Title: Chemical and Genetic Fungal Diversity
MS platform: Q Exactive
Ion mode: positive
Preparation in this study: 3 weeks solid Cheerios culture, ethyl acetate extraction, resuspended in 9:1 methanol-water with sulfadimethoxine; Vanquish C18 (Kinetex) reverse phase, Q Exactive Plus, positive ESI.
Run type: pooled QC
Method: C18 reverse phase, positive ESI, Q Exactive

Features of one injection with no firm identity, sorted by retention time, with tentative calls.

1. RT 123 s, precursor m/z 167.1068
{"mz_values": [167.1066, 151.0730, 150.0547, 149.1075, 149.0961, 149.0598, 149.0234, 143.9969, 140.0705, 139.0748, 131.0856, 126.0551, 125.0598, 123.0916, 123.0805, 121.1012, 121.0649, 120.9809, 111.0805, 111.0441, 107.0856, 107.0492, 105.0700, 102.9703, 97.0649, 95.0856, 95.0492, 94.0652, 93.0700, 85.0285, 84.9598, 83.0491, 81.0700, 79.0543, 67.0543, 56.9652], "intensity_values": [73, 6, 13, 17, 33, 13, 6, 12, 12, 14, 8, 10, 32, 6, 11, 51, 26, 16, 6, 11, 45, 9, 9, 30, 15, 9, 7, 7, 37, 9, 100, 7, 17, 35, 8, 8], "assignment": ["C10H15O2+ (precursor)", "", "", "", "C10H13O+ loss of H2O", "", "", "", "", "C8H11O2+ loss of C2H4", "C10H11+ loss of 2 H2O", "", "C7H9O2+ loss of C3H6", "", "C8H11O+ loss of C2H4O", "C9H13+ loss of CH2O2", "C8H9O+ loss of C2H6O", "", "C7H11O+ loss of C3H4O", "C6H7O2+ loss of C4H8", "C8H11+ loss of C2H4O2", "C7H7O+ loss of C3H8O", "C8H9+ loss of C2H6O2", "", "C6H9O+ loss of C4H6O", "C7H11+ loss of C3H4O2", "C6H7O+ loss of C4H8O", "", "C7H9+ loss of C3H6O2", "C4H5O2+ loss of C6H10", "", "C5H7O+ loss of C5H8O", "C6H9+ loss of C4H6O2", "C6H7+ loss of C4H8O2", "C5H7+", ""]}
Annotation: Ion formula C10H15O2+; adduct and structure open. Estimated probability 1.00.

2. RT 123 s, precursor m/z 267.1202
{"mz_values": [267.1204, 250.1106, 249.1850, 249.1098, 245.0470, 237.1072, 237.0348, 226.1113, 225.1104, 209.0788, 205.0810, 173.0551, 154.0841, 149.0594, 139.0389, 137.0599, 136.0619, 135.0444, 133.0648, 121.0285, 116.0708, 109.1009, 100.0474, 99.0441, 98.0600, 97.1013, 95.0857, 95.0492, 93.0698, 89.0597, 83.0854, 81.0701, 72.0809, 69.0701, 67.0544, 57.0702], "intensity_values": [100, 3, 3, 30, 3, 5, 2, 4, 16, 7, 13, 2, 3, 2, 3, 2, 12, 4, 3, 9, 9, 3, 3, 10, 2, 2, 6, 3, 2, 4, 2, 5, 8, 4, 4, 4], "assignment": ["C12H20NaO5+ (precursor)", "", "", "C12H18NaO4+ loss of H2O", "", "", "", "", "C10H18NaO4+ loss of C2H2O", "C9H14NaO4+ loss of C3H6O", "", "", "", "C9H9O2+", "C7H7O3+", "C8H9O2+", "", "C8H7O2+", "C9H9O+", "C7H5O2+", "", "C8H13+", "", "C5H7O2+", "", "C7H13+", "C7H11+", "C6H7O+", "C7H9+", "C4H9O2+", "C6H11+", "C6H9+", "", "C5H9+", "C5H7+", "C4H9+"]}
Annotation: Ion formula probably C12H20NaO5+. Estimated probability 0.56.

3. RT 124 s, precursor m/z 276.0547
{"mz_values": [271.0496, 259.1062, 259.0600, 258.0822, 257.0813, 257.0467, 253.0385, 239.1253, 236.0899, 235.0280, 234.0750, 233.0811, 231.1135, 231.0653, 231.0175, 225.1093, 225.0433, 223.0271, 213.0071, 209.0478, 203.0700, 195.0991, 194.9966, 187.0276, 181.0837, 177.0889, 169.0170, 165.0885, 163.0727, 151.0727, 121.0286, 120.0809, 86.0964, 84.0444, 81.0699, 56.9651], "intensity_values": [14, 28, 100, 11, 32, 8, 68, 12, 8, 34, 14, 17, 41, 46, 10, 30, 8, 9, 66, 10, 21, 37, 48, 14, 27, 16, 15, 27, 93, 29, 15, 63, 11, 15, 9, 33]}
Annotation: Reads as metal adduct ion. Estimated probability 0.65.

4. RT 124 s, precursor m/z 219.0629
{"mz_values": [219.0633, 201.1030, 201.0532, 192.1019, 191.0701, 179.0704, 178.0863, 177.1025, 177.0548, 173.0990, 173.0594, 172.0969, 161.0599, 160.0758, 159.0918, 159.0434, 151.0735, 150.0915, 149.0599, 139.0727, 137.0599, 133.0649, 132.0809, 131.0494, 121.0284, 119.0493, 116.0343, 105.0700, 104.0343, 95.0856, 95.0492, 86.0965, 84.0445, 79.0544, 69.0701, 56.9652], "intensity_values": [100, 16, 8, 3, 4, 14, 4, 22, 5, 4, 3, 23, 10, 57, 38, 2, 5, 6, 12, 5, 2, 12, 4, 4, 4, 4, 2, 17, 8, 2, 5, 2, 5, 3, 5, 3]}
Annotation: Ion formula probably C10H12NaO4+.

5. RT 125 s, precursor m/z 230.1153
{"mz_values": [230.1172, 213.0959, 212.0918, 202.0873, 194.0813, 184.0969, 179.0706, 170.1174, 169.0860, 167.0703, 166.0864, 156.1017, 151.0753, 149.0598, 142.0949, 141.0911, 138.0916, 137.0235, 130.0865, 128.0342, 123.0806, 121.0648, 121.0284, 113.0234, 109.1012, 100.0394, 99.0804, 97.0649, 95.0856, 86.0964, 85.0648, 83.0484, 81.0700, 67.0535, 57.0726, 57.0694], "intensity_values": [35, 3, 26, 3, 33, 25, 3, 3, 8, 6, 12, 3, 6, 4, 5, 100, 3, 3, 3, 11, 7, 3, 7, 5, 4, 23, 3, 4, 7, 4, 7, 4, 4, 3, 3, 18], "assignment": ["C12H17NNaO2+ (precursor)", "", "", "", "", "", "", "", "", "", "C9H12NO2+ loss of C3H5Na", "", "C9H11O2+ loss of C3H6NNa", "C9H9O2+ loss of C3H8NNa", "", "C8H13O2+ loss of C4H4NNa", "", "", "", "", "C8H11O+", "", "C7H5O2+", "", "", "C4H6NO2+", "", "", "C7H11+", "C5H12N+", "C5H9O+", "", "C6H9+", "", "", "C4H9+"]}
Annotation: Ion formula probably C12H17NNaO2+. This ion alone may not settle the call. Estimated probability 0.58.

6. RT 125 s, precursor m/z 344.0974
{"mz_values": [344.0975, 321.9988, 304.1156, 303.9908, 298.9845, 280.9745, 272.0872, 271.0822, 263.0550, 256.9740, 254.0793, 238.9640, 235.0608, 199.0367, 189.1643, 186.1237, 173.0444, 163.0755, 156.0375, 155.0702, 155.0340, 147.1170, 145.1014, 137.0235, 127.0391, 123.0441, 121.0288, 116.0705, 109.1013, 109.0285, 99.0442, 95.0493, 93.0335, 85.0286, 81.0700, 81.0336], "intensity_values": [16, 6, 4, 13, 9, 5, 3, 4, 4, 7, 3, 7, 4, 3, 3, 3, 17, 4, 4, 3, 100, 3, 3, 23, 24, 7, 5, 4, 15, 38, 5, 6, 3, 3, 3, 54], "assignment": ["C14H18NO9+ (precursor)", "", "", "", "", "", "", "C12H15O7+ loss of C2H3NO2", "", "", "", "", "", "", "", "", "C7H9O5+", "", "", "", "C7H7O4+", "", "", "C7H5O3+", "C6H7O3+", "C7H7O2+", "C7H5O2+", "", "C8H13+", "C6H5O2+", "C5H7O2+", "C6H7O+", "", "", "", "C5H5O+"]}
Annotation: C14H18NO9+; most likely C14H14O9 as [M+NH4]+. No structure assigned. Estimated probability 0.80.

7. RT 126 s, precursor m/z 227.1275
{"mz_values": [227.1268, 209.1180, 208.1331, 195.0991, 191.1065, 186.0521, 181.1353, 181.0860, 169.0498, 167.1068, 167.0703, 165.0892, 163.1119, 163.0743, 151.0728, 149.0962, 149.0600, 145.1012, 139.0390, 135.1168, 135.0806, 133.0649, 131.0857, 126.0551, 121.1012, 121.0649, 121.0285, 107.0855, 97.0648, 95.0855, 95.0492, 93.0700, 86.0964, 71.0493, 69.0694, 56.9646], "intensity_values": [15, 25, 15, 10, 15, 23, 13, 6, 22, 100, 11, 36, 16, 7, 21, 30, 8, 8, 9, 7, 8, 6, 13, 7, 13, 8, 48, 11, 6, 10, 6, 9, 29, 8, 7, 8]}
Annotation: Losses from the precursor: H2O to 209.1180, 2 H2O to 191.1065, C2H4O2 to 167.1068, CH2O2 + H2O to 163.1119. Small ions: 169.0498 C8H9O4+, 163.1119 C11H15O+, 149.0962 C10H13O+, 139.0390 C7H7O3+, 135.1168 C10H15+, 135.0806 C9H11O+, 121.1012 C9H13+, 121.0649 C8H9O+, 107.0855 C8H11+, 97.0648 C6H9O+, 95.0855 C7H11+, 95.0492 C6H7O+, 93.0700 C7H9+, 86.0964 C5H12N+, 71.0493 C4H7O+, 69.0694 C5H9+. Possible markers: 86.0964 (leucine or isoleucine immonium).

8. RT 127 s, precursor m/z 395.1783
{"mz_values": [395.1789, 377.1664, 317.1454, 305.1472, 288.1406, 287.1366, 275.1367, 268.1160, 246.1335, 216.0869, 198.1127, 197.0808, 181.0861, 179.0697, 163.0746, 161.0598, 151.0736, 137.0599, 133.0646, 123.0441, 121.0648, 121.0287, 119.0493, 113.0598, 113.0210, 109.0649, 107.0491, 105.0699, 96.0528, 95.0492, 81.0700, 81.0337, 79.0545, 70.0856, 69.0700, 57.0338], "intensity_values": [100, 2, 4, 3, 3, 24, 6, 2, 7, 3, 14, 2, 2, 3, 2, 4, 3, 3, 2, 2, 2, 2, 2, 1, 21, 1, 2, 1, 2, 9, 2, 4, 2, 1, 2, 1], "assignment": ["C17H28N2NaO7+ (precursor)", "", "", "C14H22N2NaO4+ loss of C3H6O3", "", "C14H20N2NaO3+", "C13H20N2NaO3+", "C11H19NNaO5+", "C11H20NO5+", "C9H14NO5+", "C10H16NO3+", "C10H13O4+", "C10H13O3+", "C10H11O3+", "C10H11O2+", "C10H9O2+", "C7H12NaO2+", "C8H9O2+", "C9H9O+", "C7H7O2+", "C8H9O+", "C7H5O2+", "C8H7O+", "C6H9O2+", "C3H6NaO3+", "C7H9O+", "C7H7O+", "C8H9+", "", "C6H7O+", "C6H9+", "C5H5O+", "C6H7+", "", "C5H9+", "C3H5O+"]}
Annotation: Ion formula probably C17H28N2NaO7+. Estimated probability 0.68.

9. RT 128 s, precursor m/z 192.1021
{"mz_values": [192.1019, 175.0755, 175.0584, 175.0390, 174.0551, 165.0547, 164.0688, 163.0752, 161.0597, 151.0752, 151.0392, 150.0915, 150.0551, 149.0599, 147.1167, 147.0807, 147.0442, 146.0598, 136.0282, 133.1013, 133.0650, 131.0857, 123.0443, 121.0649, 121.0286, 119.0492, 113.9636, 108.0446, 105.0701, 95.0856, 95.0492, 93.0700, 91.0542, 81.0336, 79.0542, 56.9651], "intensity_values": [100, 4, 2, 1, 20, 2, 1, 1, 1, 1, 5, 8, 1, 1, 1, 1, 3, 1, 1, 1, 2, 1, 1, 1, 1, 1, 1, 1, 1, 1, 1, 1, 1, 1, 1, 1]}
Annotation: Ion formula C11H14NO2+; adduct and structure open. A better scan would help confirm this.

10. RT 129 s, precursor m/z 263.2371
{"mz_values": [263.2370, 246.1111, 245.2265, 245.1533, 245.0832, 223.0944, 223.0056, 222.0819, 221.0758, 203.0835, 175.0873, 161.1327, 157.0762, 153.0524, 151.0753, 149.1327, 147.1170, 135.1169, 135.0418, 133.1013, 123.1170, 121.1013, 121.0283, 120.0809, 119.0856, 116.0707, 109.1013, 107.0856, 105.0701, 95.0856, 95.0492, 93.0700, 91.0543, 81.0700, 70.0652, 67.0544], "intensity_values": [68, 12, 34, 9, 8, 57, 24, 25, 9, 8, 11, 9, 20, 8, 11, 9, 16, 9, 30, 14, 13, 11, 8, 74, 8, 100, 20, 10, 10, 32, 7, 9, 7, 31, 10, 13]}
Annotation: Losses from the precursor: H2O to 245.2265. Small ions: 161.1327 C12H17+, 149.1327 C11H17+, 147.1170 C11H15+, 135.1169 C10H15+, 133.1013 C10H13+, 123.1170 C9H15+, 121.1013 C9H13+, 119.0856 C9H11+, 109.1013 C8H13+, 107.0856 C8H11+, 105.0701 C8H9+, 95.0856 C7H11+, 95.0492 C6H7O+, 93.0700 C7H9+, 91.0543 C7H7+, 81.0700 C6H9+, 67.0544 C5H7+.

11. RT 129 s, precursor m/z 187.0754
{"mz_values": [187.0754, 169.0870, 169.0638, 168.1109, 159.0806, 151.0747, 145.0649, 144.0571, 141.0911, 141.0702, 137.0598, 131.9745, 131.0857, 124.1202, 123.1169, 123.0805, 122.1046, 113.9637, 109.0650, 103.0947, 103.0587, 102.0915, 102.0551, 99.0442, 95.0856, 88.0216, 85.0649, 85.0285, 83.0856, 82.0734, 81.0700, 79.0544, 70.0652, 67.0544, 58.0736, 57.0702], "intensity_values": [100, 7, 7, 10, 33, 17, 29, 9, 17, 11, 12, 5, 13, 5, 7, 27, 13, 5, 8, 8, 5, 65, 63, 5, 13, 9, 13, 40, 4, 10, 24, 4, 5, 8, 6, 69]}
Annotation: Ion formula probably C12H11O2+.

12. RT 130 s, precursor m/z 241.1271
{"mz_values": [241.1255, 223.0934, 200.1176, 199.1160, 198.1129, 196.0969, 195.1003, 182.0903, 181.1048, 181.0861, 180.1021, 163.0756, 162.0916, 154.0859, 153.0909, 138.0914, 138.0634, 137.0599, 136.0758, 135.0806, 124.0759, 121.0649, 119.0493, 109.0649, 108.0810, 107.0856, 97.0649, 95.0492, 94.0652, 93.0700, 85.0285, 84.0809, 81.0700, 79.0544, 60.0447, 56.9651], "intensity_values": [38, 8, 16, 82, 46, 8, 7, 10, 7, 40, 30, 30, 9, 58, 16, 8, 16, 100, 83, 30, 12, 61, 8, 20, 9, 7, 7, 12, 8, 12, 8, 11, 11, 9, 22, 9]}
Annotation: Ion formula C12H18NO4+; adduct and structure open. The selected precursor is its M+1 isotope peak. Estimated probability 0.92.

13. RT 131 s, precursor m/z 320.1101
{"mz_values": [320.1107, 303.1610, 302.0999, 301.1435, 279.1203, 279.0840, 279.0427, 274.0387, 272.0880, 271.0817, 270.0735, 256.0278, 254.0788, 228.0760, 213.0525, 201.1114, 199.0368, 179.0705, 163.1123, 161.0958, 161.0585, 151.0737, 150.0547, 139.0391, 137.0599, 135.0440, 123.0442, 121.0286, 120.0575, 107.0857, 103.0946, 102.0916, 95.0492, 81.0699, 81.0335, 79.0543], "intensity_values": [100, 8, 13, 6, 6, 14, 12, 5, 19, 54, 6, 5, 43, 31, 22, 5, 47, 7, 5, 5, 10, 6, 5, 5, 4, 4, 8, 7, 5, 5, 5, 9, 17, 5, 5, 5], "assignment": ["C14H19NNaO6+ (precursor)", "", "C14H17NNaO5+ loss of H2O", "", "", "C12H16NaO6+ loss of C2H3N", "", "", "", "", "", "", "", "C12H13NaO3+•", "C11H10NaO3+", "C10H17O4+", "C10H8NaO3+", "C10H11O3+", "C11H15O+", "C11H13O+", "", "C7H12NaO2+", "C8H8NO2+", "C7H7O3+", "C8H9O2+", "C8H7O2+", "C7H7O2+", "C7H5O2+", "", "C8H11+", "", "C5H12NO+", "C6H7O+", "C6H9+", "C5H5O+", "C6H7+"]}
Annotation: C14H19NNaO6+; most likely C14H19NO6 as [M+Na]+. No structure assigned. A better scan would help confirm this. Estimated probability 0.74.

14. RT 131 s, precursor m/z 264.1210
{"mz_values": [264.1203, 246.2303, 246.1107, 245.2265, 224.0982, 223.0944, 223.0055, 222.0819, 203.1074, 161.1323, 157.0762, 153.0523, 151.0755, 149.1325, 147.1170, 135.1168, 135.0418, 133.1013, 123.1168, 121.1010, 120.0809, 119.0856, 116.0707, 109.1013, 107.0855, 105.0701, 99.0442, 95.0856, 93.0699, 83.0492, 81.0700, 81.0336, 72.0809, 70.0653, 67.0544, 57.0702], "intensity_values": [35, 6, 14, 18, 6, 100, 28, 13, 6, 6, 7, 10, 6, 7, 13, 7, 44, 8, 10, 7, 48, 7, 57, 15, 7, 7, 29, 23, 7, 6, 23, 7, 8, 7, 11, 8], "assignment": ["C12H19NNaO4+ (precursor)", "", "C12H17NNaO3+ loss of H2O", "", "", "C10H16NaO4+ loss of C2H3N", "", "", "", "", "", "C6H10NaO3+", "C9H11O2+", "C11H17+", "C11H15+", "C10H15+", "C6H8NaO2+", "C10H13+", "C9H15+", "C9H13+", "C8H10N+", "C9H11+", "C5H10NO2+", "C8H13+", "C8H11+", "C8H9+", "C5H7O2+", "C7H11+", "C7H9+", "C5H7O+", "C6H9+", "C5H5O+", "C4H10N+", "C4H8N+", "C5H7+", "C4H9+"]}
Annotation: Ion formula probably C12H19NNaO4+. A better scan would help confirm this. Estimated probability 0.69.

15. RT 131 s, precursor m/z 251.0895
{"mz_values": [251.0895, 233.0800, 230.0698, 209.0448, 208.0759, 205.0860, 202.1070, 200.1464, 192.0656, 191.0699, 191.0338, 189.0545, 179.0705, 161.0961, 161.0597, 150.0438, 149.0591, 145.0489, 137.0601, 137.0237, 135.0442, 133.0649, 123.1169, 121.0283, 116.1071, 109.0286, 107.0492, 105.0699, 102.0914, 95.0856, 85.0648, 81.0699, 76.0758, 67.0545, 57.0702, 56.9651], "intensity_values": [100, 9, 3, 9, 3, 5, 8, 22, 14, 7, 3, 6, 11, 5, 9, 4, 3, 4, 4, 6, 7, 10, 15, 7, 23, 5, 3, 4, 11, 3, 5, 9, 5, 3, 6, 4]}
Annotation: Losses from the precursor: H2O to 233.0800. Small ions: 137.0601 C8H9O2+, 123.1169 C9H15+, 116.1071 C6H14NO+, 109.0286 C6H5O2+, 107.0492 C7H7O+, 105.0699 C8H9+, 102.0914 C5H12NO+, 95.0856 C7H11+, 85.0648 C5H9O+, 81.0699 C6H9+, 76.0758 C3H10NO+, 67.0545 C5H7+, 57.0702 C4H9+.

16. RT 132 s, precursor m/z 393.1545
{"mz_values": [393.1508, 268.1826, 198.1128, 197.0807, 179.0704, 168.0367, 167.0339, 161.0598, 151.0754, 150.0268, 149.0234, 137.0597, 135.0442, 133.0649, 123.0805, 123.0441, 121.0282, 119.0492, 113.0593, 109.0649, 107.0492, 105.0699, 97.0282, 95.0857, 95.0492, 93.0701, 91.0543, 85.0284, 83.0491, 81.0336, 79.0543, 71.0856, 69.0698, 67.0544, 57.0703, 57.0339], "intensity_values": [7, 7, 16, 13, 29, 7, 9, 54, 21, 47, 83, 13, 25, 28, 13, 22, 10, 24, 6, 6, 25, 24, 7, 7, 100, 7, 6, 11, 8, 16, 20, 17, 6, 7, 13, 11], "assignment": ["C20H25O8+ (precursor)", "", "", "C10H13O4+", "C10H11O3+", "", "C8H7O4+", "C10H9O2+", "C9H11O2+", "", "C8H5O3+", "C8H9O2+", "C8H7O2+", "C9H9O+", "C8H11O+", "C7H7O2+", "C7H5O2+", "C8H7O+", "C6H9O2+", "C7H9O+", "C7H7O+", "C8H9+", "C5H5O2+", "C7H11+", "C6H7O+", "C7H9+", "C7H7+", "C4H5O2+", "C5H7O+", "C5H5O+", "C6H7+", "C5H11+", "C5H9+", "C5H7+", "C4H9+", "C3H5O+"]}
Annotation: Ion formula probably C20H25O8+. Estimated probability 0.81.
Possible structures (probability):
Vermiculine, CC(=O)CC1CCC(=O)C=CC(=O)OC(CC(C)=O)CCC(=O)C=CC(=O)O1 as [M+H]+, p=0.19
Diplopyrone, CC(O)C1C=CC2OC(=O)C=CC2O1 as [2M+H]+, p=0.10
Diplobifuranylone D, CC(O)C1C=CC(C2C=CC(=O)O2)O1 as [2M+H]+, p=0.03
other, p=0.68
